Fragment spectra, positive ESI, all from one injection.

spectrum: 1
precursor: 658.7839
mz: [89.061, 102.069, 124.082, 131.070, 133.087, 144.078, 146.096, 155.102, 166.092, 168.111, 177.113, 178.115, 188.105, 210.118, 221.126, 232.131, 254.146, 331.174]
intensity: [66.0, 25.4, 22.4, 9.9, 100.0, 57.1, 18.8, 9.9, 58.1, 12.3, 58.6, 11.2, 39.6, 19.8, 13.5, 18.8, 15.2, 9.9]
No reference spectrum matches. No formula scored well. Eluted at 290 s.

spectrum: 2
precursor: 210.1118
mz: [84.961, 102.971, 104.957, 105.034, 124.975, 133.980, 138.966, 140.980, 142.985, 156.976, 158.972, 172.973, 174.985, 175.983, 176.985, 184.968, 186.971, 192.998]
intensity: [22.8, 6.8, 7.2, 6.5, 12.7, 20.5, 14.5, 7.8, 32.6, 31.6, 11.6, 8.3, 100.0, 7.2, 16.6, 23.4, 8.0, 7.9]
Likely inorganic or metal-containing ion. (p = 0.80). Eluted at 170 s.

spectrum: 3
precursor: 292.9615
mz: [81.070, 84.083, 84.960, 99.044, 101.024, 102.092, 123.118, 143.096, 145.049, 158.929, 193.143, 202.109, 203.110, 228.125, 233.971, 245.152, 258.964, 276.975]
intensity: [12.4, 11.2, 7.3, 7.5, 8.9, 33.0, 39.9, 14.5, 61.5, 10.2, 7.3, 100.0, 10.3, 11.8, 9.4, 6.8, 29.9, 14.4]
Likely inorganic or metal-containing ion. This scan alone may not settle the call. (p = 0.78). Eluted at 15 s.

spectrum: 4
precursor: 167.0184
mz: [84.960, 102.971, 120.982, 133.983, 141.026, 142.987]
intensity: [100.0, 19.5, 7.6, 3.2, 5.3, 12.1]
Likely inorganic or metal-containing ion. (p = 0.80). Eluted at 90 s.

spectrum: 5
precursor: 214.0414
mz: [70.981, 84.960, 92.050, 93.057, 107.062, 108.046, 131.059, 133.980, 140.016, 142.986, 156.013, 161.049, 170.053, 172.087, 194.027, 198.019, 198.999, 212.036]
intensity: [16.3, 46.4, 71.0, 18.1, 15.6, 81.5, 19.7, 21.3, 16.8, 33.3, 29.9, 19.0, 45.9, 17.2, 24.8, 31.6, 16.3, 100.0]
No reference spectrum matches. No formula scored well. Mass differences fit CO2 to 170.053. Eluted at 231 s.

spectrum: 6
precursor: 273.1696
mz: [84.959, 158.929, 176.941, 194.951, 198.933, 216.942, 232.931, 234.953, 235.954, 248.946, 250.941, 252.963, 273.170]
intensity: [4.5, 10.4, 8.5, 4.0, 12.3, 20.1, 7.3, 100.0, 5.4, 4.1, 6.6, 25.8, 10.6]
Likely inorganic or metal-containing ion. (p = 0.80). Eluted at 195 s.

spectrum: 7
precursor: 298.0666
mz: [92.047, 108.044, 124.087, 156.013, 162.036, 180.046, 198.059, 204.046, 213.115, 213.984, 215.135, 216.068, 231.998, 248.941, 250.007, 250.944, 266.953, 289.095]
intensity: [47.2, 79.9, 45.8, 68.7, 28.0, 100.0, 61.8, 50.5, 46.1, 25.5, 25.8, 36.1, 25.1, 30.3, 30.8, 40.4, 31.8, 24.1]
Likely metal adduct ion. (p = 0.51). Eluted at 156 s.

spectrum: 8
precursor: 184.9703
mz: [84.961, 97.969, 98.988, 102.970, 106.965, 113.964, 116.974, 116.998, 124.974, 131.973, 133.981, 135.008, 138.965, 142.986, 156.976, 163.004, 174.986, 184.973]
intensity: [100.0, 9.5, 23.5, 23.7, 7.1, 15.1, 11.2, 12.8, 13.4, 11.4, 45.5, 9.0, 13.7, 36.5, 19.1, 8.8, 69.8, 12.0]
Likely inorganic or metal-containing ion. (p = 0.80). Eluted at 88 s.

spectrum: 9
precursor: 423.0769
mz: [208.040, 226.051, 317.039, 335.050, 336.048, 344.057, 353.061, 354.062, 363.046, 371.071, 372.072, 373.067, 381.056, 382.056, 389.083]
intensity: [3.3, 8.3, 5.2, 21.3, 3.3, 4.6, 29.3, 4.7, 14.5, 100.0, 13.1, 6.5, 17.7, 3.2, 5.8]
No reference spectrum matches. Candidate ion formulas, none certain: C18H14F3N4O3S+ (score 0.44, explains 97%). Eluted at 157 s.

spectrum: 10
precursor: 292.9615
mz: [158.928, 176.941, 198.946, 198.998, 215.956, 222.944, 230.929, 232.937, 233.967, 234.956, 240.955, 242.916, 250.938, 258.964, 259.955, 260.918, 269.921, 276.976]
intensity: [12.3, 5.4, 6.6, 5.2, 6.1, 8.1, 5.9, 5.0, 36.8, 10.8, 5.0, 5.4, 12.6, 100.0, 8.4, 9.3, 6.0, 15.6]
Likely inorganic or metal-containing ion. (p = 0.80). Eluted at 51 s.

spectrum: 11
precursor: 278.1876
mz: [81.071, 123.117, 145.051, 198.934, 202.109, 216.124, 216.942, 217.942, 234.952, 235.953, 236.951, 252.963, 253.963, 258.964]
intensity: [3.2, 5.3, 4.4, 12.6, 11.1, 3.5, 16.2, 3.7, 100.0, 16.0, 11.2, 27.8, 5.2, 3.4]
Tentative composition C15H24N3O2+. This scan alone may not settle the call. Much of the strong signal is not assigned to this ion. Eluted at 180 s.

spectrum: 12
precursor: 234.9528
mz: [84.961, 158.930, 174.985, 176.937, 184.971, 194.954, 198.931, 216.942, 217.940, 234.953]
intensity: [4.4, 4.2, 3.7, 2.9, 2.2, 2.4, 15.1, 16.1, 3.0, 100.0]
Likely inorganic or metal-containing ion. (p = 0.80). Eluted at 3 s.

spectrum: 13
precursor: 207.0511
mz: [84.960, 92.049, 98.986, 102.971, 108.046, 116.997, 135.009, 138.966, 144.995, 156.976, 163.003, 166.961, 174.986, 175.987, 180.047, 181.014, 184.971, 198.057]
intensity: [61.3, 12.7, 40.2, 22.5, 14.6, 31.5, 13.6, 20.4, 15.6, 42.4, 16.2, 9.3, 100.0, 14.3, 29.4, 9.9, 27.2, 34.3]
Probably not a sample metabolite as such: calcium adduct ion, CaC10H15S+. (p = 0.65). Eluted at 154 s.

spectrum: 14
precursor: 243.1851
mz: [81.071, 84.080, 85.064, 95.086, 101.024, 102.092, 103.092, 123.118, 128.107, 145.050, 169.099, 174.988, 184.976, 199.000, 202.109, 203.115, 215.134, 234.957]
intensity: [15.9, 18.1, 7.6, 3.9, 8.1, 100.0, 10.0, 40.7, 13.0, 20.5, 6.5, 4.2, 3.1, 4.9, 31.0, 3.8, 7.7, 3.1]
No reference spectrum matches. No formula scored well. Eluted at 16 s.

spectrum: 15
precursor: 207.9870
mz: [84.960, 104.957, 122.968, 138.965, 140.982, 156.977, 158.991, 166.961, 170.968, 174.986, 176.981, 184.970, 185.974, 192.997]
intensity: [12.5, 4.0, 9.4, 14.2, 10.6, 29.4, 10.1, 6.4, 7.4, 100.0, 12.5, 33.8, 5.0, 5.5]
Likely inorganic or metal-containing ion. (p = 0.80). Eluted at 22 s.

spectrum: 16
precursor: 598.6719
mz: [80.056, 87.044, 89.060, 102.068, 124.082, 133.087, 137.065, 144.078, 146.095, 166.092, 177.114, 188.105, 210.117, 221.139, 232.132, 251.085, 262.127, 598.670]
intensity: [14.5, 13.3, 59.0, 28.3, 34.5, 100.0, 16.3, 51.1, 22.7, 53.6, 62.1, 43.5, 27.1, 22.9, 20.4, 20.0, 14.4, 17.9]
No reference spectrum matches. No formula scored well. Eluted at 293 s.

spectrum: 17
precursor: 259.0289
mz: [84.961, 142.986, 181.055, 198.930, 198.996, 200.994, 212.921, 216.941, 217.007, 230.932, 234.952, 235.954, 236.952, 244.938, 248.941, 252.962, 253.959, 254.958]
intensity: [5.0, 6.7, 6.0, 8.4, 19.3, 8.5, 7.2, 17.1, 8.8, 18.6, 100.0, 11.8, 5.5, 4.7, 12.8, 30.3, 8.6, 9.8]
Likely inorganic or metal-containing ion. (p = 0.80). Eluted at 69 s.

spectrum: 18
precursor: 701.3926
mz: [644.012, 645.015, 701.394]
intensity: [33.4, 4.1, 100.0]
The ion is C30H62NaO16+. This ion alone may not settle the call. Eluted at 211 s.

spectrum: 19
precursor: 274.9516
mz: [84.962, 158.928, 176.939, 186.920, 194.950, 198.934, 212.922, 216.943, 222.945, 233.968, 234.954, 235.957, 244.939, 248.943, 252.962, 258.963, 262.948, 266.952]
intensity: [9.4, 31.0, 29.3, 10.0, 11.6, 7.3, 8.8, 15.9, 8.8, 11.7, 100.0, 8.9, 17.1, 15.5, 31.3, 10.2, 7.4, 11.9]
Likely inorganic or metal-containing ion. (p = 0.80). Eluted at 20 s.

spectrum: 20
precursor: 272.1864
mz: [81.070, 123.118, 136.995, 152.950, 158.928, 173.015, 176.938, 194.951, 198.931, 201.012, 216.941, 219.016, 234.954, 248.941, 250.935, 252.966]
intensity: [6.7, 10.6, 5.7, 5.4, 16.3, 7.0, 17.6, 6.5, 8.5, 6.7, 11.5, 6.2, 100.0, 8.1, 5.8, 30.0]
Likely inorganic or metal-containing ion. (p = 0.80). Eluted at 147 s.

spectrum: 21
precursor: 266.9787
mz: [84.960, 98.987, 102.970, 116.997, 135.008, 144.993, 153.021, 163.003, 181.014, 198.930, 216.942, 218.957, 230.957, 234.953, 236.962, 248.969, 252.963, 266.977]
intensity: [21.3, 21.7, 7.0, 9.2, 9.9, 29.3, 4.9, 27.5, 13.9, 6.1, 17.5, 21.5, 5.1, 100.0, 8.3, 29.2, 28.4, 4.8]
Likely inorganic or metal-containing ion. (p = 0.80). Eluted at 19 s.

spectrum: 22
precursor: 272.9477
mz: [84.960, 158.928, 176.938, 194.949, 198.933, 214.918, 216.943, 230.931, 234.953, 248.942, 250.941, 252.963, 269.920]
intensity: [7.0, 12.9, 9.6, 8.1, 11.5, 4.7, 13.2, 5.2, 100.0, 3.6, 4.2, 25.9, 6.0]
Likely inorganic or metal-containing ion. (p = 0.80). Eluted at 74 s.

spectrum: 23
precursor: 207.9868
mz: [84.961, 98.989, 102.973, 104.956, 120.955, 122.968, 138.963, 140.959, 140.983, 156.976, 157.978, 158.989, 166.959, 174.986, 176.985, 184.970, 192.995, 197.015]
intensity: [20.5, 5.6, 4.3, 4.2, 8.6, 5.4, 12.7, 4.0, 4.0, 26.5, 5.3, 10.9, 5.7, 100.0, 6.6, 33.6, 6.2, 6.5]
Likely inorganic or metal-containing ion. (p = 0.80). Eluted at 216 s.

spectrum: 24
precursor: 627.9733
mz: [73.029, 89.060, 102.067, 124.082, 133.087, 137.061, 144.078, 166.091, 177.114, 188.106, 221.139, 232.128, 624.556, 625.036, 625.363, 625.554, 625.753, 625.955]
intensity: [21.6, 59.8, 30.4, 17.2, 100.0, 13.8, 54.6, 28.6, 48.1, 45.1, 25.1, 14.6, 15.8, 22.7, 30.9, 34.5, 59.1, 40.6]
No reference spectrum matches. No formula scored well. Eluted at 288 s.

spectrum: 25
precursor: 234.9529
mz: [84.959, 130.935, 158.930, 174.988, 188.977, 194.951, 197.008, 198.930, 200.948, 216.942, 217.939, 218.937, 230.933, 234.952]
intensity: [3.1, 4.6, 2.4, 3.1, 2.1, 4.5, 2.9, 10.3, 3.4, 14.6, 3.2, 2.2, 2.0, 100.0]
Likely inorganic or metal-containing ion. (p = 0.80). Eluted at 67 s.

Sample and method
Instrument: impact
Run type: blank
Method: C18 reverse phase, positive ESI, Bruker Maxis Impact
Title: SEED Grants - - Fecal
Keywords: GNPS, SEED Grants, Metabolomics, Fecal
